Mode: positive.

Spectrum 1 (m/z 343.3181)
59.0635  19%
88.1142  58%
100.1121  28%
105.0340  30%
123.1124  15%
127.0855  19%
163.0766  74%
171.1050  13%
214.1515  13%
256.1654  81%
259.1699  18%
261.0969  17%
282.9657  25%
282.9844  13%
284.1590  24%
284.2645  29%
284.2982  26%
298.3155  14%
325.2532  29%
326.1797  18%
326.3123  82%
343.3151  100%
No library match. No formula scored well. By mass alone: 100.1121 C6H14N+. Retention 3.5 min.

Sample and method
Run type: pooled QC
Data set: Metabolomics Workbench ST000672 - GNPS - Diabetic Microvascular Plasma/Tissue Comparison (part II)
